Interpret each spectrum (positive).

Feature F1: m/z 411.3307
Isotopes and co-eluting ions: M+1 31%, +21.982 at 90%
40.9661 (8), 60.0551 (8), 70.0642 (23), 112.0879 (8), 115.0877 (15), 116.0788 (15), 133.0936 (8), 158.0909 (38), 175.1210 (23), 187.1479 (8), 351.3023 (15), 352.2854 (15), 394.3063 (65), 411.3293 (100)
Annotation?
Neutral losses: NH3 to 394.3063. Small ions: 115.0877 C5H11N2O+, 70.0642 C4H8N+. Possible markers: 70.0642 (proline immonium). Retention 3.2 min.

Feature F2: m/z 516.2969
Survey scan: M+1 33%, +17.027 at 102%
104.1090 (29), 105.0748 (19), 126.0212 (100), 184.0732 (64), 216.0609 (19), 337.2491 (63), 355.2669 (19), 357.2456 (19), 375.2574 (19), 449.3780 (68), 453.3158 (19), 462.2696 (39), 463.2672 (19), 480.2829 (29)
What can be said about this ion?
Neutral losses: 2 H2O to 480.2829, 3 H2O to 462.2696. Small ions: 104.1090 C5H14NO+. Possible markers: 104.1090 (choline). Retention 3.2 min.

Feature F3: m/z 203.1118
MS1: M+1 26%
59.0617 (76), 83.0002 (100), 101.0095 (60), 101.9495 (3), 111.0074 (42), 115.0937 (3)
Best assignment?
Small ions: 59.0617 C2H7N2+. Retention 3.2 min.

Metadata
Source: Haliotis discus hannai
Instrument: ABI Sciex 5600 TripleTOF
This injection: material: hepatopancreas; method: positive ion mode, HILIC; treatment: 31 °C acute heat for 3 hours; acclimation: 30 °C for 62 days; chromatography: HILIC; Acquity UPLC BEH Amide (100 x 2.1mm, 1.7µm); heat exposure: group H exposure to 31°C for 3hours
Data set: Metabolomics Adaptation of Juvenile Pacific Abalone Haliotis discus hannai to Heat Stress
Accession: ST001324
